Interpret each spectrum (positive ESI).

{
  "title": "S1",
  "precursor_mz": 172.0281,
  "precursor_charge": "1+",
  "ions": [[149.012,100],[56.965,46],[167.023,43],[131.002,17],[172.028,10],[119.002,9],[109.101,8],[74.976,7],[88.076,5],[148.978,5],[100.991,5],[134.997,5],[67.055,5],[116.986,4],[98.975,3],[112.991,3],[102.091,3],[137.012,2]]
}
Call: Likely calcium adduct ion: CaC6H9N2Na+. Estimated probability 0.75. Observed at 268 s.

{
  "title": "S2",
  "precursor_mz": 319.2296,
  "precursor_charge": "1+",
  "ions": [[301.220,100],[69.070,66,"C5H9+"],[83.086,55,"C6H11+"],[97.101,51,"C7H13+"],[95.086,42,"C7H11+"],[65.006,42],[81.070,39,"C6H9+"],[135.117,30,"C10H15+"],[75.027,28],[121.101,26,"C9H13+"],[57.070,25,"C4H9+"],[109.101,24,"C8H13+"],[61.011,24],[55.055,23,"C4H7+"],[111.117,21,"C8H15+"],[107.086,19,"C8H11+"],[93.070,18,"C7H9+"],[235.206,17,"C16H27O+"],[123.117,17,"C9H15+"],[89.042,16],[149.133,16,"C11H17+"],[217.195,16,"C16H25+"],[71.086,16,"C5H11+"],[97.065,15,"C6H9O+"],[283.209,15],[67.055,15,"C5H7+"],[147.117,14,"C11H15+"],[133.101,14,"C10H13+"],[219.211,13,"C16H27+"],[161.133,12,"C12H17+"],[139.112,12,"C9H15O+"],[119.086,10,"C9H11+"],[153.127,10,"C10H17O+"],[85.101,10,"C6H13+"],[319.229,10,"C20H31O3+ precursor"],[111.080,10,"C7H11O+"]]
}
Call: Tentative composition C20H31O3+. Estimated probability 0.72. Observed at 339 s.

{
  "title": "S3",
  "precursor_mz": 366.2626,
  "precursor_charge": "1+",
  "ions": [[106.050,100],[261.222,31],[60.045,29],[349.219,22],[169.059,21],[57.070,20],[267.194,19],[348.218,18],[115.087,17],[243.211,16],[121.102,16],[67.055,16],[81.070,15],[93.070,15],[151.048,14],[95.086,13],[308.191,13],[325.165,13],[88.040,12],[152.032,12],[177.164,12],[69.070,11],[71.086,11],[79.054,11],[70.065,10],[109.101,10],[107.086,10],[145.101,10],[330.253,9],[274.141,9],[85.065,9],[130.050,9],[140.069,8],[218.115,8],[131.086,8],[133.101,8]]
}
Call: Low-mass fragments fit 145.101 C11H13+, 133.101 C10H13+, 131.086 C10H11+, 130.050 C5H8NO3+, 121.102 C9H13+, 115.087 C5H11N2O+, 109.101 C8H13+, 107.086 C8H11+, 106.050 C3H8NO3+, 95.086 C7H11+, 93.070 C7H9+, 88.040 C3H6NO2+, 85.065 C5H9O+, 81.070 C6H9+, 79.054 C6H7+, 71.086 C5H11+, 70.065 C4H8N+, 69.070 C5H9+, 67.055 C5H7+, 60.045 C2H6NO+, 57.070 C4H9+. Formula: undetermined. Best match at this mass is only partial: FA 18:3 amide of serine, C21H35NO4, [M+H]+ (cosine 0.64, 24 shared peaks). Observed at 330 s.

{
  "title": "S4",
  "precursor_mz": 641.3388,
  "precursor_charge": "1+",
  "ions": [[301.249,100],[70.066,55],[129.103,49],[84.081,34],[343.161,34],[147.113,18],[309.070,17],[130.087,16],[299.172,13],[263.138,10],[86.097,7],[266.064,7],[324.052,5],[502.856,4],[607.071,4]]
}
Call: Low-mass fragments fit 147.113 C6H15N2O2+, 130.087 C6H12NO2+, 129.103 C6H13N2O+, 86.097 C5H12N+, 84.081 C5H10N+, 70.066 C4H8N+. Formula: undetermined. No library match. Observed at 249 s.

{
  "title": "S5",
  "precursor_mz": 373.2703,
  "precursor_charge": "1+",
  "ions": [[355.108,100],[130.050,73,"C5H8NO3+"],[147.077,35,"C5H11N2O3+"],[129.066,33,"C5H9N2O2+"],[156.102,32,"C8H14NO2+"],[84.081,24,"C5H10N+"],[56.050,20,"C3H6N+"],[355.262,18],[84.045,18,"C4H6NO+"],[102.055,13,"C4H8NO2+"],[184.064,12],[86.097,11,"C5H12N+"],[219.135,11,"C9H19N2O4+"],[121.102,9,"C9H13+"],[83.061,9,"C4H7N2+"],[284.221,7],[355.152,7],[101.071,7,"C4H9N2O+"],[296.225,7],[70.066,6,"C4H8N+"],[95.086,6,"C7H11+"],[81.070,6,"C6H9+"],[112.076,6,"C6H10NO+"],[109.102,5,"C8H13+"],[337.098,5],[102.902,5],[67.055,5,"C5H7+"],[151.086,4,"C8H11N2O+"],[209.072,4],[107.086,4,"C8H11+"],[71.086,4,"C5H11+"],[294.768,4],[120.082,4],[308.812,4]]
}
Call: C19H37N2O5+; most likely C19H36N2O5 as [M+H]+. No structure assigned. Estimated probability 0.78. Observed at 288 s.

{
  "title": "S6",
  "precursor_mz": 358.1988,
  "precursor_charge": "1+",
  "ions": [[358.199,100,"C19H29NNaO4+ precursor"],[106.050,18,"C3H8NO3+"],[204.063,12,"C9H11NNaO3+"],[150.058,10],[60.045,7,"C2H6NO+"],[104.053,7],[105.033,6,"C7H5O+"],[340.249,3],[88.039,3,"C3H6NO2+"],[133.032,3],[95.085,2,"C7H11+"],[56.050,2,"C3H6N+"],[71.086,2,"C5H11+"],[315.102,2],[69.070,2,"C5H9+"],[99.081,2,"C6H11O+"],[310.238,2],[182.081,2,"C9H12NO3+"],[271.226,2],[136.076,2,"C8H10NO+"],[97.101,2,"C7H13+"],[217.195,1,"C16H25+"],[109.101,1,"C8H13+"],[158.058,1,"C8H9NNaO+"],[57.070,1,"C4H9+"],[93.070,1,"C7H9+"],[83.086,1,"C6H11+"],[111.117,1,"C8H15+"],[161.810,1],[165.055,1,"C9H9O3+"],[287.072,1],[235.207,1],[121.101,1,"C9H13+"],[159.077,1],[160.050,1],[81.070,1,"C6H9+"]]
}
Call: Tentatively C10:0 N-Acyl Tyrosine, CCCCCCCCCC(=O)NC(Cc1ccc(O)cc1)C(=O)O (C19H29NO4, [M+Na]+). Class: Carboxylic acids and derivatives. This ion alone may not settle the call. Estimated probability 0.69. Observed at 322 s.

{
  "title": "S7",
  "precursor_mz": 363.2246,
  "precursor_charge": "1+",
  "ions": [[363.226,100,"C18H32N2NaO4+ precursor"],[151.048,13,"C5H8N2NaO2+"],[345.246,12],[169.058,12,"C5H10N2NaO3+"],[152.032,11,"C5H7NNaO3+"],[97.101,11,"C7H13+"],[69.070,10,"C5H9+"],[83.086,9,"C6H11+"],[81.070,9,"C6H9+"],[346.199,9,"C18H29NNaO4+"],[95.086,6,"C7H11+"],[109.101,6,"C8H13+"],[67.055,5,"C5H7+"],[130.050,5,"C5H8NO3+"],[123.053,4,"C4H8N2NaO+"],[133.102,4,"C10H13+"],[121.101,4,"C9H13+"],[57.070,3,"C4H9+"],[55.055,3,"C4H7+"],[147.117,3,"C11H15+"],[111.117,3,"C8H15+"],[84.045,3,"C4H6NO+"],[71.086,3,"C5H11+"],[119.086,3,"C9H11+"],[123.117,3,"C9H15+"],[161.133,3,"C12H17+"],[245.227,3],[107.086,2,"C8H11+"],[263.237,2],[173.118,2,"C9H17O3+"],[151.112,2,"C10H15O+"],[149.133,2,"C11H17+"],[135.117,2,"C10H15+"],[279.232,2,"C18H31O2+"],[165.127,2,"C11H17O+"],[93.070,2,"C7H9+"]]
}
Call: Tentative composition C18H32N2NaO4+. Class: Carboxylic acids and derivatives. Estimated probability 0.72. Observed at 317 s.

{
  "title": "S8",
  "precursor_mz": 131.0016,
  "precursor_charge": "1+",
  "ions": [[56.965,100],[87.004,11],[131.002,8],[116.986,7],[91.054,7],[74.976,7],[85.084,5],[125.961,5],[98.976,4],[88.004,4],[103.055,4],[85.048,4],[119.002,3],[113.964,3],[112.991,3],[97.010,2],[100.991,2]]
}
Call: Reads as inorganic or metal-containing ion. Estimated probability 0.80. Observed at 269 s.

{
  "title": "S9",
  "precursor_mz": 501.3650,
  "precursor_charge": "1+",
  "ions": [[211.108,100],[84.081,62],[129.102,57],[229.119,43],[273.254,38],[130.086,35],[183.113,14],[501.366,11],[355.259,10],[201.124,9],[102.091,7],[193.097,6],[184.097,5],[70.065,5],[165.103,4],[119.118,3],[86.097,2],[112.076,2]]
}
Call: Low-mass fragments fit 130.086 C6H12NO2+, 129.102 C6H13N2O+, 102.091 C5H12NO+, 84.081 C5H10N+, 70.065 C4H8N+. Ranked ion formulas (unconfirmed): C25H49N4O6+ 0.42. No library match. Observed at 270 s.

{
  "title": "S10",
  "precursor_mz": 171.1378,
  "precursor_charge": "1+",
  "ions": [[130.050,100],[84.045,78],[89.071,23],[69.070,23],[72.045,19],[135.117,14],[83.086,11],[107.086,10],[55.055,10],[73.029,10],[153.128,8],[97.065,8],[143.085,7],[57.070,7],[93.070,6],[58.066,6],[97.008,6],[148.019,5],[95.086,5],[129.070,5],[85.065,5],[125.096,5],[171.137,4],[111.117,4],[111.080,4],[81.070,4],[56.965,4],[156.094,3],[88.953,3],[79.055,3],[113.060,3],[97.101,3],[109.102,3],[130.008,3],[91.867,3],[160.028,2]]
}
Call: Composition C10H19O2+; not identified further. This scan alone may not settle the call. Some main peaks are unassigned, so the spectrum may be mixed. Observed at 298 s.

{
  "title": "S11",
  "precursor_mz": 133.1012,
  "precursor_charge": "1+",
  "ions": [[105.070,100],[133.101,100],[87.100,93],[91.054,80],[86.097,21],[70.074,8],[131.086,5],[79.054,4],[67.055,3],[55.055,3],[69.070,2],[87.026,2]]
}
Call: Mass differences fit C2H4 to 105.070, C3H6 to 91.054. Low-mass fragments fit 131.086 C10H11+, 105.070 C8H9+, 91.054 C7H7+. Formula: undetermined. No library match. Observed at 360 s.

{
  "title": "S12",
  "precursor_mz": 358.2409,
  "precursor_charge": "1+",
  "ions": [[150.059,100,"C5H12NO2S+"],[104.053,68,"C4H10NS+"],[106.050,37,"C3H8NO3+"],[133.032,31,"C5H9O2S+"],[112.076,22,"C6H10NO+"],[56.050,16,"C3H6N+"],[310.238,14,"C18H32NO3+"],[70.065,12,"C4H8N+"],[175.108,12],[60.045,11,"C2H6NO+"],[113.079,9],[109.101,7,"C8H13+"],[340.244,6],[69.070,6,"C5H9+"],[57.070,6,"C4H9+"],[176.112,6],[127.112,6,"C8H15O+"],[121.101,5,"C9H13+"],[186.128,5,"C13H16N+"],[95.086,5,"C7H11+"],[214.123,5],[88.039,4,"C3H6NO2+"],[61.011,4,"C2H5S+"],[83.086,4,"C6H11+"],[81.070,4],[71.069,3],[135.117,3],[105.034,3],[115.087,3],[102.055,3],[67.055,3],[111.081,3],[129.103,3],[107.086,3],[97.101,3],[122.027,2]]
}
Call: Tentative composition C19H36NO3S+. Estimated probability 0.89. Observed at 327 s.

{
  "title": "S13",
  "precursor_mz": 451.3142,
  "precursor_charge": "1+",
  "ions": [[126.091,100,"C7H12NO+"],[451.316,64,"C23H44N2NaO5+ precursor"],[84.081,43,"C5H10N+"],[189.124,30,"C8H17N2O3+"],[151.048,9,"C5H8N2NaO2+"],[152.032,9,"C5H7NNaO3+"],[143.118,8,"C7H15N2O+"],[169.059,7,"C5H10N2NaO3+"],[434.288,6,"C23H41NNaO5+"],[304.263,4],[123.053,2]]
}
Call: C23H44N2NaO5+; most likely C23H44N2O5 as [M+Na]+. No structure assigned. This ion alone may not settle the call. Estimated probability 0.86. Observed at 346 s.

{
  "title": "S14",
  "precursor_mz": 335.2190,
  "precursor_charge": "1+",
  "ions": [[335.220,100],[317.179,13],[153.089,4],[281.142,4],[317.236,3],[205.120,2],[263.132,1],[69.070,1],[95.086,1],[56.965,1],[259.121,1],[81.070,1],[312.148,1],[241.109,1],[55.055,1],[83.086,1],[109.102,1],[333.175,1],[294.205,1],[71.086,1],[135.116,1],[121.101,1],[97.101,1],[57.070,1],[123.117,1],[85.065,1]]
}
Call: Low-mass fragments fit 95.086 C7H11+, 83.086 C6H11+, 81.070 C6H9+, 69.070 C5H9+, 55.055 C4H7+. Formula: undetermined. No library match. Observed at 367 s.

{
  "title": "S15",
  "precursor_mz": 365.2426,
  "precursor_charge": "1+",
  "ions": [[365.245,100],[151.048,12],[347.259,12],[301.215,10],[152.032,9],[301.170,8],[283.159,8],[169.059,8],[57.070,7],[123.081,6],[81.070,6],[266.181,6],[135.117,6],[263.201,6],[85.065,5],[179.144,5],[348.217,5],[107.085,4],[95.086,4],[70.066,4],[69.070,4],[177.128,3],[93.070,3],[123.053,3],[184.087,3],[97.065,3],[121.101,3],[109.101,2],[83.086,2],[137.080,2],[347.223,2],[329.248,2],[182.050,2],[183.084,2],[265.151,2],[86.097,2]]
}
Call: Mass differences fit NH3 to 348.217. Low-mass fragments fit 135.117 C10H15+, 123.081 C8H11O+, 109.101 C8H13+, 107.085 C8H11+, 97.065 C6H9O+, 95.086 C7H11+, 93.070 C7H9+, 86.097 C5H12N+, 85.065 C5H9O+, 83.086 C6H11+, 81.070 C6H9+, 70.066 C4H8N+, 69.070 C5H9+, 57.070 C4H9+. Formula: undetermined. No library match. Observed at 341 s.

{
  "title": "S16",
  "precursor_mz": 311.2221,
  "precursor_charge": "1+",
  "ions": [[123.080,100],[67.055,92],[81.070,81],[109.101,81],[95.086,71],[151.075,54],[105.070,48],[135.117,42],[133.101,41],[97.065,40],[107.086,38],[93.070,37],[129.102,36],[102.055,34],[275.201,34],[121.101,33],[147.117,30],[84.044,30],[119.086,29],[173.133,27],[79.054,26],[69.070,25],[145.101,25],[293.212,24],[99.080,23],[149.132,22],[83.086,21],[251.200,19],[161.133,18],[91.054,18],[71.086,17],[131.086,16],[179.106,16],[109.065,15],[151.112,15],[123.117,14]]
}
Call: Mass differences fit H2O to 293.212, 2 H2O to 275.201, C2H4O2 to 251.200. Low-mass fragments fit 161.133 C12H17+, 151.112 C10H15O+, 149.132 C11H17+, 147.117 C11H15+, 135.117 C10H15+, 133.101 C10H13+, 123.117 C9H15+, 123.080 C8H11O+, 121.101 C9H13+, 119.086 C9H11+, 109.101 C8H13+, 109.065 C7H9O+, 107.086 C8H11+, 105.070 C8H9+, 102.055 C4H8NO2+, 99.080 C6H11O+, 97.065 C6H9O+, 95.086 C7H11+, 93.070 C7H9+, 91.054 C7H7+, 84.044 C4H6NO+, 83.086 C6H11+, 81.070 C6H9+, 79.054 C6H7+, 71.086 C5H11+, 69.070 C5H9+, 67.055 C5H7+. Formula: undetermined. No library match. Observed at 333 s.

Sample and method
Study organism: Bacteria
MS platform: Q Exactive
Strain: JB182
Title: Cheese culture extracts 20190516
